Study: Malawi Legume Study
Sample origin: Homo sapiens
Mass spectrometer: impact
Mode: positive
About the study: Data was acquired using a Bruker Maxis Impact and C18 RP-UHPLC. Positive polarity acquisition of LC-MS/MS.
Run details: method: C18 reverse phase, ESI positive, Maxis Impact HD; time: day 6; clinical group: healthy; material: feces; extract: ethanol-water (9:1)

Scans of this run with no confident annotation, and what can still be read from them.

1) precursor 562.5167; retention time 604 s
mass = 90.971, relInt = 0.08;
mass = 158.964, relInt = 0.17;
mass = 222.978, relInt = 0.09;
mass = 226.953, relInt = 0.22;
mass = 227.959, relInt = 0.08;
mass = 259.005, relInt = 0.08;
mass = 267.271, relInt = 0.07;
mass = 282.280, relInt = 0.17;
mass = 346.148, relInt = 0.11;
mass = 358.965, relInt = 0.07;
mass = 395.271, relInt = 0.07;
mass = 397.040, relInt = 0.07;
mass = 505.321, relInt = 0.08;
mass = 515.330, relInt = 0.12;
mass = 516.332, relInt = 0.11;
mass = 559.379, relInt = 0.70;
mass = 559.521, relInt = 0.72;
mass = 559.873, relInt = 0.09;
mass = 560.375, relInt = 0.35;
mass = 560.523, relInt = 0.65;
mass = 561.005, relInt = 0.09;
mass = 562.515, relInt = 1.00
Composition C36H68NO3+; not identified further. This scan alone may not settle the call.

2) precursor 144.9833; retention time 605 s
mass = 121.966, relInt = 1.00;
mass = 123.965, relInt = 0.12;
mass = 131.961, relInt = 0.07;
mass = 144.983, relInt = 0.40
Ion formula probably C5H2N2NaS+. This scan alone may not settle the call. Some main peaks are unassigned, so the spectrum may be mixed.

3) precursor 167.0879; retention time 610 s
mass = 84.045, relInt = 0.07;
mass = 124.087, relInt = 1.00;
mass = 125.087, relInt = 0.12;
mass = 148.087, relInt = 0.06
Ion formula probably C9H12NO2+. The selected precursor is its M+1 isotope peak. Confidence 0.87.

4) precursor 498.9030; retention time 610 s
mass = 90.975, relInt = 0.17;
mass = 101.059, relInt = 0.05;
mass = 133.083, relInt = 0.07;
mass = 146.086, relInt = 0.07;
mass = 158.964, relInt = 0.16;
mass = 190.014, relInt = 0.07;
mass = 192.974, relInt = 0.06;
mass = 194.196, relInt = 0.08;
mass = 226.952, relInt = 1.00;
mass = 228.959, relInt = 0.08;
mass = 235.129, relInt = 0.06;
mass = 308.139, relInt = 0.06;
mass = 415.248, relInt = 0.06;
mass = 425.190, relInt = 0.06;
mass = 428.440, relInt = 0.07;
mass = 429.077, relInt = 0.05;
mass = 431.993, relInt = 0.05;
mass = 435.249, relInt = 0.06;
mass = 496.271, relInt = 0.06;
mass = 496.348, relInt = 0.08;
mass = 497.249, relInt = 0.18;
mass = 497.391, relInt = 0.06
Likely inorganic or metal-containing ion. This scan alone may not settle the call. Confidence 0.71.

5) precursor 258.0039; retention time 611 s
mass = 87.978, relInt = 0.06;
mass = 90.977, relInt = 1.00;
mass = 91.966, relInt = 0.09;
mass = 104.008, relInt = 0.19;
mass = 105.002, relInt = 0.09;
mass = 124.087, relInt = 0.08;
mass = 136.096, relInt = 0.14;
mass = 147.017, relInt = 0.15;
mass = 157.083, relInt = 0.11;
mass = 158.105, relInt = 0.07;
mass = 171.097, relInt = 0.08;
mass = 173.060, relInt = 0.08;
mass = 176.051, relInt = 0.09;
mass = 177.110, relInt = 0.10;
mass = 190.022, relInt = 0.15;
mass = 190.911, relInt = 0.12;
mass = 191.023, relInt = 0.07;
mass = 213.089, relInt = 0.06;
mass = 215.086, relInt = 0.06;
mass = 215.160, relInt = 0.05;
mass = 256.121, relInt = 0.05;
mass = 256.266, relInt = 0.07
Likely inorganic or metal-containing ion. This scan alone may not settle the call. Confidence 0.68.

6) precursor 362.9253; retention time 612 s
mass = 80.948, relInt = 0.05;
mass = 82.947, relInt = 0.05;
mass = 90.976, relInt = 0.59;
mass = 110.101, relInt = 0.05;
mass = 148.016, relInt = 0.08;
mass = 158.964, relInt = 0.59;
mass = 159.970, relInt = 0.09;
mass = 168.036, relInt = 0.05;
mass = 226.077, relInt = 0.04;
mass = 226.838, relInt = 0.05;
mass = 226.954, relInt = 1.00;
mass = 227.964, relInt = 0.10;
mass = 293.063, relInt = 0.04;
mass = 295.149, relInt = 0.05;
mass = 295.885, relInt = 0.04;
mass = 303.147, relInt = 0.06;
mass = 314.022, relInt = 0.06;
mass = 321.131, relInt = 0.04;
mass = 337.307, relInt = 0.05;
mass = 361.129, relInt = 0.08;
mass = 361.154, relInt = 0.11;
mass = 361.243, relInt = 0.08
Likely inorganic or metal-containing ion. Confidence 0.80.

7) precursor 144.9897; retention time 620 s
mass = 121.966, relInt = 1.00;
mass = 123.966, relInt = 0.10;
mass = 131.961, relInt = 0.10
Likely inorganic or metal-containing ion. Confidence 0.80.

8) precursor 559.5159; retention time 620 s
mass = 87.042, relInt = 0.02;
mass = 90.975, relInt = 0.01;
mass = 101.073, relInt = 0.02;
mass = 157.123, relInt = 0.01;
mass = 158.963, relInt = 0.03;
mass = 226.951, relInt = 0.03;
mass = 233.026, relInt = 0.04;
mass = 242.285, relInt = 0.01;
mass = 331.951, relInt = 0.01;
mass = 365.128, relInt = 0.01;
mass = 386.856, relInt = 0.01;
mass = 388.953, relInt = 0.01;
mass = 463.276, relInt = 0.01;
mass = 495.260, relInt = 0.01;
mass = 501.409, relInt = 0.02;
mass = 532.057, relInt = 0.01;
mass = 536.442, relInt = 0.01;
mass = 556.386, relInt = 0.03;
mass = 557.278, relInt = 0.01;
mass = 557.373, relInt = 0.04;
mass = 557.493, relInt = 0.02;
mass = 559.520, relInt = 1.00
Ion formula probably C34H68N2NaO2+. Another ion of the same compound would help confirm this.

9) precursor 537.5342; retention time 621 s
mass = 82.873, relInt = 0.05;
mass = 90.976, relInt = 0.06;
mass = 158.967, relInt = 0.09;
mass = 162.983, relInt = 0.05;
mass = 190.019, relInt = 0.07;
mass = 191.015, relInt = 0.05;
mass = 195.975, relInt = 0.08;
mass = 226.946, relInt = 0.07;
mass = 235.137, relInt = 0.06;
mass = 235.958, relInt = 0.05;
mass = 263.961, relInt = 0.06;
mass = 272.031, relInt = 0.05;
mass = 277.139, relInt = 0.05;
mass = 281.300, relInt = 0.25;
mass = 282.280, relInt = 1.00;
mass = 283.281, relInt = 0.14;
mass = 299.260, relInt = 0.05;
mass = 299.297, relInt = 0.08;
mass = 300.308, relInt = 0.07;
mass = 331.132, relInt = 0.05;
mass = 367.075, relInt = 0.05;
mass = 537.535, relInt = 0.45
[M+H]+ of C34H68N2O2; a weak lead is N-[2-(hexadecanoylamino)ethyl]hexadecanamide, CCCCCCCCCCCCCCCC(=O)NCCNC(=O)CCCCCCCCCCCCCCC or something close to it. Likely class: Fatty Acyls. This scan alone may not settle the call. Confidence 0.53.
Possible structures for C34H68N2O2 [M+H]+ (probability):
  53% N-[2-(hexadecanoylamino)ethyl]hexadecanamide, CCCCCCCCCCCCCCCC(=O)NCCNC(=O)CCCCCCCCCCCCCCC
  47% none of these
Assigned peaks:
  537.535: C34H69N2O2+ precursor
  299.297: C19H39O2+
  282.280: C18H36NO+

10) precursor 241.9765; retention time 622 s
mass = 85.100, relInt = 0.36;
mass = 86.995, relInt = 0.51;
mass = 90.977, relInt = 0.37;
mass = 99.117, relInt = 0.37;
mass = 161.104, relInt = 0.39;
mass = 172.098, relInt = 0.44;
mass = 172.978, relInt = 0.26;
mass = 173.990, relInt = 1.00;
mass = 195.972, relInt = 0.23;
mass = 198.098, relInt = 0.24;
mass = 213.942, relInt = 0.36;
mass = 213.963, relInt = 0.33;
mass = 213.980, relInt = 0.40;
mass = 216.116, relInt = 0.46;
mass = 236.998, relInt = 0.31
Ion formula probably C10H6KNO2P+. This scan alone may not settle the call.

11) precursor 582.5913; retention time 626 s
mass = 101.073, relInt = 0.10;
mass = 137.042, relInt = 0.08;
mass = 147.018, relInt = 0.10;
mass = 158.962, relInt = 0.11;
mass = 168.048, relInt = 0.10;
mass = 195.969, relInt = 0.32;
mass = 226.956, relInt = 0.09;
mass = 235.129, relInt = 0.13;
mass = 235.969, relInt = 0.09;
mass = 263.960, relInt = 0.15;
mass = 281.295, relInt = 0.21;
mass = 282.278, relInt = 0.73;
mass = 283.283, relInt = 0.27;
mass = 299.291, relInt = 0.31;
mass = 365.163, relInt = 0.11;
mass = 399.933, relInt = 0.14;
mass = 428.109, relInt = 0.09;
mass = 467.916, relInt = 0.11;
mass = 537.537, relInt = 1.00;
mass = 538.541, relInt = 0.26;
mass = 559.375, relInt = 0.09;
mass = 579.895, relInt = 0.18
[M+NH4]+ of C36H72N2O2; a weak lead is N-[2-(hexadecanoylamino)ethyl]octadecanamide, CCCCCCCCCCCCCCCCCC(=O)NCCNC(=O)CCCCCCCCCCCCCCC or something close to it. This scan alone may not settle the call. Confidence 0.64.
Possible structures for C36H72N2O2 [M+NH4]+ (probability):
  64% N-[2-(hexadecanoylamino)ethyl]octadecanamide, CCCCCCCCCCCCCCCCCC(=O)NCCNC(=O)CCCCCCCCCCCCCCC
  36% none of these
Assigned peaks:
  537.537: C34H69N2O2+ (C2H7N lost)
  299.291: C19H39O2+
  282.278: C18H36NO+
  281.295: C18H37N2+

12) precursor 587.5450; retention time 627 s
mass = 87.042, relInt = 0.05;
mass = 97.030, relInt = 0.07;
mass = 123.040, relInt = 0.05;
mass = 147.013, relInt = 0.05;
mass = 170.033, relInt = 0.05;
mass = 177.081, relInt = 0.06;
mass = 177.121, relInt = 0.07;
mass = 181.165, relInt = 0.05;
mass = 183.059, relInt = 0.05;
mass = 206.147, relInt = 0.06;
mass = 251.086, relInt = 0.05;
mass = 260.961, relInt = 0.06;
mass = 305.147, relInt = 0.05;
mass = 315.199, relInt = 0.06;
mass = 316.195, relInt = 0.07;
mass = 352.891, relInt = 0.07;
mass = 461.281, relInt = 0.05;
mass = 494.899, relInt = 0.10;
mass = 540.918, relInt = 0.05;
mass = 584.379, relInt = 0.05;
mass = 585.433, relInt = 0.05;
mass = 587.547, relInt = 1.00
Ion formula probably C36H72N2NaO2+. Another ion of the same compound would help confirm this.

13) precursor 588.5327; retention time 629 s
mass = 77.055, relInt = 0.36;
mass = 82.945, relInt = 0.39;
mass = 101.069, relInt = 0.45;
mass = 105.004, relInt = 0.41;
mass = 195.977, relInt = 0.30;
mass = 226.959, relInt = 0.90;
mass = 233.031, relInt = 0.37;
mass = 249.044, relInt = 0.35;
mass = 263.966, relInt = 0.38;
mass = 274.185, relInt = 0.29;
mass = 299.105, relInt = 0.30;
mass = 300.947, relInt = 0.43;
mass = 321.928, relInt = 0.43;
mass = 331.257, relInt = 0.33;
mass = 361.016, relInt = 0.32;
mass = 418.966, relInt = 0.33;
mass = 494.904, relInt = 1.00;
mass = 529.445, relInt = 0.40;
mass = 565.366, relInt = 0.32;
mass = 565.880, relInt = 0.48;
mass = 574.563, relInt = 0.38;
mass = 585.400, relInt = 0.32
Ion formula probably C38H70NO3+. This scan alone may not settle the call.

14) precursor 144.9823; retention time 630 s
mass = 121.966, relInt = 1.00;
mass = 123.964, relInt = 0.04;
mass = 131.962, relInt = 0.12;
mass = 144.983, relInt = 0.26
Ion formula probably C5H2N2NaS+. This scan alone may not settle the call. Some main peaks are unassigned, so the spectrum may be mixed.
